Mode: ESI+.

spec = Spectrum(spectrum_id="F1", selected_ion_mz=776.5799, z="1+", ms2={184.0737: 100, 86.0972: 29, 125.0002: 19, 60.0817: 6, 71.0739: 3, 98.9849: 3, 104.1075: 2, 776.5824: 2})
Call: Likely formula C42H82NO9P ([M+H]+, ion C42H83NO9P+). Class: Glycerophospholipids. RT = 4.3 min Energy setting: 40.
Peaks: 776.5824 = C42H83NO9P+ (precursor); 184.0737 = C5H15NO4P+; 125.0002 = C2H6O4P+; 86.0972 = C5H12N+; 60.0817 = C3H10N+

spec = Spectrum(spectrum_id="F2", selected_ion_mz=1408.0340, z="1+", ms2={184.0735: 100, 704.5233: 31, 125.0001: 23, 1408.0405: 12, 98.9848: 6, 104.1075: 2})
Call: Tentatively the lipid PC 30:1 (C38H74NO8P, [2M+H]+). Another ion of the same compound would help confirm this. RT = 4.4 min Energy setting: 40.
Peaks: 1408.0405 = C76H149N2O16P2+ (precursor); 184.0735 = C9H12O4+•; 125.0001 = C2H6O4P+; 98.9848 = H4O4P+

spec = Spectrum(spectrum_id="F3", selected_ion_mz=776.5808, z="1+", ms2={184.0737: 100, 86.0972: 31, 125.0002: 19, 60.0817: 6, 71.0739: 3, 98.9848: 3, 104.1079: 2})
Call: Likely formula C42H82NO9P ([M+H]+, ion C42H83NO9P+). Class: Glycerophospholipids. RT = 4.4 min Energy setting: 40.
Peaks: 184.0737 = C5H15NO4P+; 125.0002 = C2H6O4P+; 86.0972 = C5H12N+; 60.0817 = C3H10N+

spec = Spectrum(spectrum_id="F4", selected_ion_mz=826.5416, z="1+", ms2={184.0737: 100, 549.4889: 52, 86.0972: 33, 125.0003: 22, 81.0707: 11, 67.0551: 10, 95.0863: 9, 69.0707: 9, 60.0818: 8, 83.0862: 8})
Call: Small ions: 95.0863 C7H11+, 86.0972 C5H12N+, 83.0862 C6H11+, 81.0707 C6H9+, 69.0707 C5H9+, 67.0551 C5H7+. RT = 4.4 min Energy setting: 40.

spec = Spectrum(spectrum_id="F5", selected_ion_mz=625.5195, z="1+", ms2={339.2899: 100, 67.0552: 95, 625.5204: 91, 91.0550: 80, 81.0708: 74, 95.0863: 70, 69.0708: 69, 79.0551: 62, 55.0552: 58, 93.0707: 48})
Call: The ion is C41H69O4+. Class: Glycerolipids. RT = 4.5 min Energy setting: 40.
Peaks: 625.5204 = C41H69O4+ (precursor); 95.0863 = C7H11+; 93.0707 = C7H9+; 91.0550 = C7H7+; 81.0708 = C6H9+; 79.0551 = C6H7+; 69.0708 = C5H9+; 67.0552 = C5H7+; 55.0552 = C4H7+

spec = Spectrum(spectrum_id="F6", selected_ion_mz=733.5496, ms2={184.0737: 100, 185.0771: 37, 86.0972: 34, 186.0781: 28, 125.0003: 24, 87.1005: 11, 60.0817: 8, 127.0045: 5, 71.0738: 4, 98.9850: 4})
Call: Tentatively the lipid PC 29:0 (C37H74NO8P, [M+CH3CN+H]+). Another ion of the same compound would help confirm this. RT = 4.5 min Energy setting: 40.
Peaks: 186.0781 = C8H12NO4+; 184.0737 = C5H15NO4P+; 125.0003 = C2H6O4P+; 86.0972 = C5H12N+; 60.0817 = C3H10N+

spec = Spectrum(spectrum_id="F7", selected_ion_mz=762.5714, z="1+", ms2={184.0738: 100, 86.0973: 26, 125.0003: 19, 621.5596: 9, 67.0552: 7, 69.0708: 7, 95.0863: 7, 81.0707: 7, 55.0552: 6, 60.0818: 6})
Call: Small ions: 95.0863 C7H11+, 86.0973 C5H12N+, 81.0707 C6H9+, 69.0708 C5H9+, 67.0552 C5H7+. RT = 4.5 min Energy setting: 40.

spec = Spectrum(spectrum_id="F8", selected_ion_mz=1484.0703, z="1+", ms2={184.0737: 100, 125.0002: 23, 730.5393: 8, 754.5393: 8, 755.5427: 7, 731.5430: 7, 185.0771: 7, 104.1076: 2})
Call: Probably PE 36:3, C41H76NO8P, as [2M+H]+. Another ion of the same compound would help confirm this. RT = 4.5 min Energy setting: 40.
Peaks: 184.0737 = C5H15NO4P+; 125.0002 = C2H6O4P+

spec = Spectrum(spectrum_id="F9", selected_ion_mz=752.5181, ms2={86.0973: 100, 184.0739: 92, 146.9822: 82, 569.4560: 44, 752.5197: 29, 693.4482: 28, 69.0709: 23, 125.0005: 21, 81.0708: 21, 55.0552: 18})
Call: Best ion formula, uncertain: C40H76NNaO8P+. Class: Glycerophospholipids. RT = 4.5 min Energy setting: 40.
Peaks: 752.5197 = C40H76NNaO8P+ (precursor); 146.9822 = C2H5NaO4P+; 86.0973 = C5H12N+; 81.0708 = C6H9+; 69.0709 = C5H9+; 55.0552 = C4H7+

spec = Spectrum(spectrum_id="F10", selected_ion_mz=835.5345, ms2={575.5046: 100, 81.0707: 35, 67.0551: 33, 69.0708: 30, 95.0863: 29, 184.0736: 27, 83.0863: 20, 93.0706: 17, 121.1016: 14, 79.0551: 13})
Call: The ion is C43H80O13P+. Class: Glycerophospholipids. RT = 4.5 min Energy setting: 40.
Peaks: 184.0736 = C9H12O4+•; 121.1016 = C9H13+; 95.0863 = C7H11+; 93.0706 = C7H9+; 83.0863 = C6H11+; 81.0707 = C6H9+; 79.0551 = C6H7+; 69.0708 = C5H9+; 67.0551 = C5H7+

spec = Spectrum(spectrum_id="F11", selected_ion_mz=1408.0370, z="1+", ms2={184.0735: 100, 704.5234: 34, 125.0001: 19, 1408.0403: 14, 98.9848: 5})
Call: Probably PC 30:1, C38H74NO8P, as [2M+H]+. Another ion of the same compound would help confirm this. RT = 4.5 min Energy setting: 40.
Peaks: 1408.0403 = C76H149N2O16P2+ (precursor); 184.0735 = C5H15NO4P+; 125.0001 = C2H6O4P+; 98.9848 = H4O4P+

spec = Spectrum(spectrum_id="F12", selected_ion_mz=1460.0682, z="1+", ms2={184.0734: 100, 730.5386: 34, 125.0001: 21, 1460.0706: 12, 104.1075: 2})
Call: Probably PC 32:2, C40H76NO8P, as [2M+H]+. Another ion of the same compound would help confirm this. RT = 4.5 min Energy setting: 40.
Peaks: 1460.0706 = C80H153N2O16P2+ (precursor); 184.0734 = C9H12O4+•; 125.0001 = C2H6O4P+

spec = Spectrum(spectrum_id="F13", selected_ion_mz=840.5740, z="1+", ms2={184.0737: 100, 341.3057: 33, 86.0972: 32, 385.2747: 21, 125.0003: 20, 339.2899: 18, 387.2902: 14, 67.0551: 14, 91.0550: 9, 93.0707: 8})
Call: Probably PS 40:4, C46H82NO10P, as [M+H]+. A better scan would help confirm this. RT = 4.6 min Energy setting: 40.
Peaks: 385.2747 = C18H42O6P+; 184.0737 = C5H15NO4P+; 125.0003 = C2H6O4P+; 93.0707 = C7H9+; 91.0550 = C7H7+; 86.0972 = C5H12N+; 67.0551 = C5H7+

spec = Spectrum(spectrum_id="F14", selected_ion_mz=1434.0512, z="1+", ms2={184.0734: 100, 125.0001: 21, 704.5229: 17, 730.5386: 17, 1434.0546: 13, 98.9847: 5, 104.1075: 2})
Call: Tentatively the lipid PC 30:0 (C38H76NO8P, [2M+Na]+). Another ion of the same compound would help confirm this. RT = 4.6 min Energy setting: 40.
Peaks: 1434.0546 = C76H152N2NaO16P2+ (precursor); 184.0734 = C9H12O4+•

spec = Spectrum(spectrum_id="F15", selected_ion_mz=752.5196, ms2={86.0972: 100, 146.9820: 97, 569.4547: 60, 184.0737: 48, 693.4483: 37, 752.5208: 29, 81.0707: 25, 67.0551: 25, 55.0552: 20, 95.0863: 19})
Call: Tentatively the lipid PC 32:2 (C40H76NO8P, [M+Na]+). RT = 4.6 min Energy setting: 40.
Peaks: 752.5208 = C40H76NNaO8P+ (precursor); 146.9820 = C2H5NaO4P+; 95.0863 = C7H11+; 86.0972 = C5H12N+; 81.0707 = C6H9+; 67.0551 = C5H7+; 55.0552 = C4H7+

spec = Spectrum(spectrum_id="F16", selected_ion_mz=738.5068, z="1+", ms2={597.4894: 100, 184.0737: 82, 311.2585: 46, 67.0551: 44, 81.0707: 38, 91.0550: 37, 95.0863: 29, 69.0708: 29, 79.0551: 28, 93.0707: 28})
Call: The ion is C41H73NO8P+. Class: Glycerophospholipids. RT = 4.7 min Energy setting: 40.
Peaks: 184.0737 = C5H15NO4P+; 95.0863 = C7H11+; 93.0707 = C7H9+; 91.0550 = C7H7+; 81.0707 = C6H9+; 79.0551 = C6H7+; 69.0708 = C5H9+; 67.0551 = C5H7+

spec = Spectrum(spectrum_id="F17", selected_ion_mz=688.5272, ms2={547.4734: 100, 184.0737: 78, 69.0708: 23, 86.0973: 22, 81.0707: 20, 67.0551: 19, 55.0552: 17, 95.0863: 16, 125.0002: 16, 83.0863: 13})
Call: Best ion formula, uncertain: C38H75NO7P+. The spectrum may be mixed. RT = 4.7 min Energy setting: 40.
Peaks: 184.0737 = C5H15NO4P+; 125.0002 = C2H6O4P+; 95.0863 = C7H11+; 86.0973 = C5H12N+; 83.0863 = C6H11+; 81.0707 = C6H9+; 69.0708 = C5H9+; 67.0551 = C5H7+; 55.0552 = C4H7+

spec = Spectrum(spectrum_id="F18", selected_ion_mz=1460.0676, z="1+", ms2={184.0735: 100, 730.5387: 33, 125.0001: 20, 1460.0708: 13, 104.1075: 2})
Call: Probably PC 32:2, C40H76NO8P, as [2M+H]+. Another ion of the same compound would help confirm this. RT = 4.7 min Energy setting: 40.
Peaks: 1460.0708 = C80H153N2O16P2+ (precursor); 184.0735 = C9H12O4+•; 125.0001 = C2H6O4P+

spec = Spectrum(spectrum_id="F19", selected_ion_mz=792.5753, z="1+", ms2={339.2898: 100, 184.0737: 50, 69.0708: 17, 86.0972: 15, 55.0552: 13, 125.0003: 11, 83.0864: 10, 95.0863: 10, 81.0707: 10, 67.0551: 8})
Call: The ion is C42H83NO10P+. Class: Glycerophospholipids. RT = 4.7 min Energy setting: 40.
Peaks: 184.0737 = C5H15NO4P+; 125.0003 = C2H6O4P+; 95.0863 = C7H11+; 83.0864 = C6H11+; 81.0707 = C6H9+; 69.0708 = C5H9+; 67.0551 = C5H7+; 55.0552 = C4H7+

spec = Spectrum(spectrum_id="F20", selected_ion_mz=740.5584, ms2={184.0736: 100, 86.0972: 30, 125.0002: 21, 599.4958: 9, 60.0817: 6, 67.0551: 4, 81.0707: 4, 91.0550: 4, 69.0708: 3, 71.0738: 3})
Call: Probably PC O-34:4, C42H78NO7P, as [M+H]+. RT = 4.7 min Energy setting: 40.
Peaks: 184.0736 = C5H15NO4P+; 125.0002 = C2H6O4P+; 86.0972 = C5H12N+; 60.0817 = C3H10N+

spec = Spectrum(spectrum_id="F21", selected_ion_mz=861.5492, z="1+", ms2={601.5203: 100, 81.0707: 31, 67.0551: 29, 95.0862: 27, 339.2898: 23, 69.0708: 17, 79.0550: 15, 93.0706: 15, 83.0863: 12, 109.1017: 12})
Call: The ion is C45H82O13P+. Class: Glycerophospholipids. RT = 4.7 min Energy setting: 40.
Peaks: 109.1017 = C8H13+; 95.0862 = C7H11+; 93.0706 = C7H9+; 83.0863 = C6H11+; 81.0707 = C6H9+; 79.0550 = C6H7+; 69.0708 = C5H9+; 67.0551 = C5H7+

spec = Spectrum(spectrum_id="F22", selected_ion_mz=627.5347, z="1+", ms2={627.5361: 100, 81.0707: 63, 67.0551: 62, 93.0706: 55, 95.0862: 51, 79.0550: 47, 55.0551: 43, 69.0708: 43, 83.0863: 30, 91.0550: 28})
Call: Best ion formula, uncertain: C41H71O4+. Class: Glycerolipids. RT = 4.8 min Energy setting: 40.
Peaks: 627.5361 = C41H71O4+ (precursor); 95.0862 = C7H11+; 93.0706 = C7H9+; 91.0550 = C7H7+; 83.0863 = C6H11+; 81.0707 = C6H9+; 79.0550 = C6H7+; 69.0708 = C5H9+; 67.0551 = C5H7+; 55.0551 = C4H7+

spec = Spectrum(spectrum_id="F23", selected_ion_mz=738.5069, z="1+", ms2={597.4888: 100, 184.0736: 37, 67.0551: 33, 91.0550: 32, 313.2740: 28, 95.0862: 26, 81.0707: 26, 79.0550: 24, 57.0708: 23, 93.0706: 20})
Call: The ion is C41H73NO8P+. Class: Glycerophospholipids. RT = 4.8 min Energy setting: 40.
Peaks: 184.0736 = C5H15NO4P+; 95.0862 = C7H11+; 93.0706 = C7H9+; 91.0550 = C7H7+; 81.0707 = C6H9+; 79.0550 = C6H7+; 67.0551 = C5H7+; 57.0708 = C4H9+

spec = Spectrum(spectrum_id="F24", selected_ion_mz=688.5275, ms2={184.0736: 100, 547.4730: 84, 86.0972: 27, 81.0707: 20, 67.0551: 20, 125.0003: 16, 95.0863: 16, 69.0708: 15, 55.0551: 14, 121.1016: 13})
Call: Probably PC O-30:2, C38H74NO7P, as [M+H]+. The spectrum may be mixed. RT = 4.8 min Energy setting: 40.
Peaks: 184.0736 = C5H15NO4P+; 125.0003 = C2H6O4P+; 121.1016 = C9H13+; 95.0863 = C7H11+; 86.0972 = C5H12N+; 81.0707 = C6H9+; 69.0708 = C5H9+; 67.0551 = C5H7+; 55.0551 = C4H7+

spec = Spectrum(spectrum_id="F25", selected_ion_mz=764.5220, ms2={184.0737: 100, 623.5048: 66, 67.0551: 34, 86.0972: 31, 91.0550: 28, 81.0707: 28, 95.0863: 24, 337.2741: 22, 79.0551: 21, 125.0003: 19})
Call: Best ion formula, uncertain: C43H75NO8P+. Class: Glycerophospholipids. RT = 4.8 min Energy setting: 40.
Peaks: 184.0737 = C5H15NO4P+; 125.0003 = C2H6O4P+; 95.0863 = C7H11+; 91.0550 = C7H7+; 86.0972 = C5H12N+; 81.0707 = C6H9+; 79.0551 = C6H7+; 67.0551 = C5H7+

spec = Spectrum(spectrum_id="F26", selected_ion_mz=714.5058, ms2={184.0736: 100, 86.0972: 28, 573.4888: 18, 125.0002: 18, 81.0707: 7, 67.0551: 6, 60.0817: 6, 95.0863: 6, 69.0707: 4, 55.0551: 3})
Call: Best ion formula, uncertain: C39H73NO8P+. The spectrum may be mixed. RT = 4.8 min Energy setting: 40.
Peaks: 184.0736 = C5H15NO4P+; 125.0002 = C2H6O4P+; 95.0863 = C7H11+; 86.0972 = C5H12N+; 81.0707 = C6H9+; 69.0707 = C5H9+; 67.0551 = C5H7+; 60.0817 = C3H10N+

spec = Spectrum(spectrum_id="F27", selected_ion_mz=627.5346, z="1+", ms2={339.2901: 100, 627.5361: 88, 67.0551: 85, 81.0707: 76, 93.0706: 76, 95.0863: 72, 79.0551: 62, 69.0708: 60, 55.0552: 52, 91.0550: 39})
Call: Best ion formula, uncertain: C41H71O4+. RT = 4.9 min Energy setting: 40.
Peaks: 627.5361 = C41H71O4+ (precursor); 95.0863 = C7H11+; 93.0706 = C7H9+; 91.0550 = C7H7+; 81.0707 = C6H9+; 79.0551 = C6H7+; 69.0708 = C5H9+; 67.0551 = C5H7+; 55.0552 = C4H7+

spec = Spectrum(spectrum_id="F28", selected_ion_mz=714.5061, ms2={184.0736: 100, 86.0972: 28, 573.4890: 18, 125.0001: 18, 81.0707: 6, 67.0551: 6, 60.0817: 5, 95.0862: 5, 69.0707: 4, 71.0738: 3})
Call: Best ion formula, uncertain: C39H73NO8P+. The spectrum may be mixed. RT = 4.9 min Energy setting: 40.
Peaks: 184.0736 = C5H15NO4P+; 125.0001 = C2H6O4P+; 95.0862 = C7H11+; 86.0972 = C5H12N+; 81.0707 = C6H9+; 67.0551 = C5H7+; 60.0817 = C3H10N+

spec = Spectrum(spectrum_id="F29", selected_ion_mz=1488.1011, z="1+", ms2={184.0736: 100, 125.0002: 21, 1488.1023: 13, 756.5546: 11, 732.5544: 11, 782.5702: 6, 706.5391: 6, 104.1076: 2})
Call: Best ion formula, uncertain: C82H157N2O16P2+. RT = 5.0 min Energy setting: 40.
Peaks: 1488.1023 = C82H157N2O16P2+ (precursor); 184.0736 = C5H15NO4P+; 125.0002 = C2H6O4P+

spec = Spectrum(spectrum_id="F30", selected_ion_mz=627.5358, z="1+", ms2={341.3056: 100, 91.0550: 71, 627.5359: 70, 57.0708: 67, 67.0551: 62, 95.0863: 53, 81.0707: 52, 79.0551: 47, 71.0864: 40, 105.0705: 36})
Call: Best ion formula, uncertain: C41H71O4+. RT = 5.0 min Energy setting: 40.
Peaks: 627.5359 = C41H71O4+ (precursor); 105.0705 = C8H9+; 95.0863 = C7H11+; 91.0550 = C7H7+; 81.0707 = C6H9+; 79.0551 = C6H7+; 71.0864 = C5H11+; 67.0551 = C5H7+; 57.0708 = C4H9+

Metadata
Sample origin: Homo sapiens; Rickettsia parkeri
Mass spectrometer: Thermo Q Exactive HF hybrid Orbitrap
Study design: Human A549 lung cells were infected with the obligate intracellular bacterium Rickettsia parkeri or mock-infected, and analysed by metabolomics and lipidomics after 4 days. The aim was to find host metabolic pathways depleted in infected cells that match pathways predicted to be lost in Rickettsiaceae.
Strain: A549
Time: 4 days
Treatment: Rickettsia parkeri infection
Material: A549 cells
Title: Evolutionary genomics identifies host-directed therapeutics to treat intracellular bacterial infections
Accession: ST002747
